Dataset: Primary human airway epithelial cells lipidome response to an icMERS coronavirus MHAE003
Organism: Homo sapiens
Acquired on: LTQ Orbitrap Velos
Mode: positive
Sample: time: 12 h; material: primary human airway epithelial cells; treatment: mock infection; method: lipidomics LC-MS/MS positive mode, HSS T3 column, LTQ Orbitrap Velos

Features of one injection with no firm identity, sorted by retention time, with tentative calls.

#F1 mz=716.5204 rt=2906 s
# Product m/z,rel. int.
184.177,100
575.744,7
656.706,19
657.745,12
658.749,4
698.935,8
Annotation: Ion formula probably C39H75NO8P+. Some main peaks are unassigned, so the spectrum may be mixed.

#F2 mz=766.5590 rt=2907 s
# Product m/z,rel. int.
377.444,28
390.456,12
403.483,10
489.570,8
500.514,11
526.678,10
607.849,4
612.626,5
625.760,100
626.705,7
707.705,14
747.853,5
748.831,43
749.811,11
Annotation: Ion formula probably C40H81NO10P+. A better scan would help confirm this. Some main peaks are unassigned, so the spectrum may be mixed.

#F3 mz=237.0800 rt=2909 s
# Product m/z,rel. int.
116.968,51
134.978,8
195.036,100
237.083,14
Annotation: Likely calcium adduct ion: CaC8H21O3S+. (p = 0.93)

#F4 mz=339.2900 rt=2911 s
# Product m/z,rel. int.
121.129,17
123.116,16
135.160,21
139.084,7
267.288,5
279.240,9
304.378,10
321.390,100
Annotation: Ion formula C21H39O3+; adduct and structure open. A better scan would help confirm this. Some main peaks are unassigned, so the spectrum may be mixed.

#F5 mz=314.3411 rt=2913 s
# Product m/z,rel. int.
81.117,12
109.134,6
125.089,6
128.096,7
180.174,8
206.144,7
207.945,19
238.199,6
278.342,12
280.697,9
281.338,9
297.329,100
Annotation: Ion formula probably C20H44NO+. A better scan would help confirm this. Some main peaks are unassigned, so the spectrum may be mixed.

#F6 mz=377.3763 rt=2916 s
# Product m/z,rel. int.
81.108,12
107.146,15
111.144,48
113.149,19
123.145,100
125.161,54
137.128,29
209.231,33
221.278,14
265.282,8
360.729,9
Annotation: Ion formula probably C26H49O+. A better scan would help confirm this. Some main peaks are unassigned, so the spectrum may be mixed.

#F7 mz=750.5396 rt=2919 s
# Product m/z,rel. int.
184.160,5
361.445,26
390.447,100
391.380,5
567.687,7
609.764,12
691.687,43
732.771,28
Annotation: Ion formula probably C43H77NO7P+. Some main peaks are unassigned, so the spectrum may be mixed.

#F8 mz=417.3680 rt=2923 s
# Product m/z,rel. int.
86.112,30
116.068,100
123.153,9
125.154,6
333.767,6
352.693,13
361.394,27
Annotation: Ion formula probably C26H50NaO2+. This ion alone may not settle the call. Some main peaks are unassigned, so the spectrum may be mixed.

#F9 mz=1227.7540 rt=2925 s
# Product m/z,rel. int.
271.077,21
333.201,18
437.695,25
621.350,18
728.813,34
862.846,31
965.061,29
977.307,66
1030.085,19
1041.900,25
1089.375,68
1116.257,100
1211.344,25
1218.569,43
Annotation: Ion formula probably C60H111N2O23+. This ion alone may not settle the call. Some main peaks are unassigned, so the spectrum may be mixed.

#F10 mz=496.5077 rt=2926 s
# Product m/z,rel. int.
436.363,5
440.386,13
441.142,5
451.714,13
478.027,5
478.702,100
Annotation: Ion formula probably C32H66NO2+. A better scan would help confirm this.

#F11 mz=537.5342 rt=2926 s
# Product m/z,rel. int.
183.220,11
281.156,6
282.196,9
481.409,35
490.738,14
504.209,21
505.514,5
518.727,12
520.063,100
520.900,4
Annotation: Ion formula probably C34H69N2O2+. A better scan would help confirm this.

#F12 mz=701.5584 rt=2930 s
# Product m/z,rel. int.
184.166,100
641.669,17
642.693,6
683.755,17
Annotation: Ion formula probably C39H78N2O6P+. Some main peaks are unassigned, so the spectrum may be mixed.

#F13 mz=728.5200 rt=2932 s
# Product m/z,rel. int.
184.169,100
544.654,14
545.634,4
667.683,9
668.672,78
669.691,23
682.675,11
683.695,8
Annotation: Ion formula probably C40H75NO8P+. Some main peaks are unassigned, so the spectrum may be mixed.

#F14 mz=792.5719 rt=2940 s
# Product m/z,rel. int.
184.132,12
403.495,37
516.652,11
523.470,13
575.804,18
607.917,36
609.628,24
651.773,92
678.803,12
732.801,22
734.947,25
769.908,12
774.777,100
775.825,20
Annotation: Ion formula probably C42H83NO10P+. Some main peaks are unassigned, so the spectrum may be mixed.

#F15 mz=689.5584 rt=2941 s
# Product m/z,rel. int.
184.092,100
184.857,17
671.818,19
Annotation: Ion formula probably C38H78N2O6P+. A better scan would help confirm this. Some main peaks are unassigned, so the spectrum may be mixed.

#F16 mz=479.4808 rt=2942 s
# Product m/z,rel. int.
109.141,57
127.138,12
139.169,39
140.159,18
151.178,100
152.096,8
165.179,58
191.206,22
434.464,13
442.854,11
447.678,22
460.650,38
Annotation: Ion formula probably C32H63O2+. A better scan would help confirm this. Some main peaks are unassigned, so the spectrum may be mixed.

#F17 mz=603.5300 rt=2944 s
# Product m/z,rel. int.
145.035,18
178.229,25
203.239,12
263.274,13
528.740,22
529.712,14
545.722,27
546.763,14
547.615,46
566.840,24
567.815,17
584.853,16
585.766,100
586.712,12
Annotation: Reads as inorganic or metal-containing ion. (p = 0.65)

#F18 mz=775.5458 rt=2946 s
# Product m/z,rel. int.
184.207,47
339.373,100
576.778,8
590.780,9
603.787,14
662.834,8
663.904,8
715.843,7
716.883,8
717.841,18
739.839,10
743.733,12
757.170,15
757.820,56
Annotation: Ion formula probably C42H80O10P+. A better scan would help confirm this. Some main peaks are unassigned, so the spectrum may be mixed.

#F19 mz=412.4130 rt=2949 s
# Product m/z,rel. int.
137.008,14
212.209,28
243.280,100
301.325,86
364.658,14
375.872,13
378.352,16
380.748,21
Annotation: Ion formula C26H54NO2+; adduct and structure open. A better scan would help confirm this. Some main peaks are unassigned, so the spectrum may be mixed.

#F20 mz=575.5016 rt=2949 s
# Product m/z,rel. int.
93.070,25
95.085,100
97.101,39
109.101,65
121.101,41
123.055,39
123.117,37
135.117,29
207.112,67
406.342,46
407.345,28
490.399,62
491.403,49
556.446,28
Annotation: Ion C37H67O4+, likely [M+H-H2O]+ of C37H68O5; structure open. (p = 0.80).
Peaks: 490.399 C31H54O4+• | 406.342 C26H46O3+• | 135.117 C10H15+ | 123.117 C9H15+ | 121.101 C9H13+ | 109.101 C8H13+ | 97.101 C7H13+ | 95.085 C7H11+ | 93.070 C7H9+

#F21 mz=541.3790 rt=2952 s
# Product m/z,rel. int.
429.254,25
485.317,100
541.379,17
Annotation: Ion formula probably C34H54O3P+. (p = 0.52).
Peaks: 541.379 C34H54O3P+ (precursor) | 485.317 C30H46O3P+ (loss of C4H8) | 429.254 C26H38O3P+ (loss of C8H16)

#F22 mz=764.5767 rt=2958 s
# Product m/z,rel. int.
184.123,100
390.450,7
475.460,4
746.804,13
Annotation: Ion formula probably C41H83NO9P+. A better scan would help confirm this. (p = 0.80).
Peaks: 184.123 C14H16+•

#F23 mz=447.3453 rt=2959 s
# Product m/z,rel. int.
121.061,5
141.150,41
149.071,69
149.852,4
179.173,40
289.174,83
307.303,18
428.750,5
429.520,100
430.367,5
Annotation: Ion formula probably C28H47O4+. A better scan would help confirm this. Some main peaks are unassigned, so the spectrum may be mixed.

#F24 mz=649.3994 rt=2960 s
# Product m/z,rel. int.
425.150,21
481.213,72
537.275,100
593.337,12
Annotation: Formula candidates: C40H58O5P+ 0.19. Precursor loses C4H8 to 593.337.

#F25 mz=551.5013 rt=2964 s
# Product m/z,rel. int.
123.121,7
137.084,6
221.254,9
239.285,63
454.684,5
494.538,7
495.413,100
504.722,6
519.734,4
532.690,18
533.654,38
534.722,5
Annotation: Ion formula C35H67O4+; adduct and structure open. A better scan would help confirm this.

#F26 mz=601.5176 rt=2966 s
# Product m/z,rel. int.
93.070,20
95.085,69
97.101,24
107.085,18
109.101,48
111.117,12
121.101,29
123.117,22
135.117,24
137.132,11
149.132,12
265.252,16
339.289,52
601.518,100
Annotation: Ion C39H69O4+, likely [M+H-H2O]+ of C39H70O5; structure open. (p = 0.83).
Peaks: 601.518 C39H69O4+ (precursor) | 339.289 C21H39O3+ | 265.252 C18H33O+ | 149.132 C11H17+ | 137.132 C10H17+ | 135.117 C10H15+ | 123.117 C9H15+ | 121.101 C9H13+ | 111.117 C8H15+ | 109.101 C8H13+ | 107.085 C8H11+ | 97.101 C7H13+ | 95.085 C7H11+ | 93.070 C7H9+

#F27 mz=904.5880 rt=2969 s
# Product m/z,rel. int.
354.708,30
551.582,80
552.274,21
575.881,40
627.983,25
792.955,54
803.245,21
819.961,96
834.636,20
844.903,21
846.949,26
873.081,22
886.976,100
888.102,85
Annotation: Ion formula probably C47H87NO13P+. Some main peaks are unassigned, so the spectrum may be mixed.

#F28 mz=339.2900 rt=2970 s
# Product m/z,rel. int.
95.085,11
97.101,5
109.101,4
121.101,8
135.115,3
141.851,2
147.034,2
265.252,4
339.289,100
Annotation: Tentatively the lipid MG 18:1 (C21H40O4, [M+H-H2O]+). (p = 0.64).
Peaks: 339.289 C21H39O3+ (precursor) | 265.252 C18H33O+ (loss of C3H6O2) | 121.101 C9H13+ | 109.101 C8H13+ | 97.101 C7H13+ | 95.085 C7H11+

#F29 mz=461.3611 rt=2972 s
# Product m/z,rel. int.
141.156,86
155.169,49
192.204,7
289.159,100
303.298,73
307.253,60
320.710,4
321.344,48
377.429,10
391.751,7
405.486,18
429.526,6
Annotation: Ion formula C29H49O4+; adduct and structure open. A better scan would help confirm this. Some main peaks are unassigned, so the spectrum may be mixed.
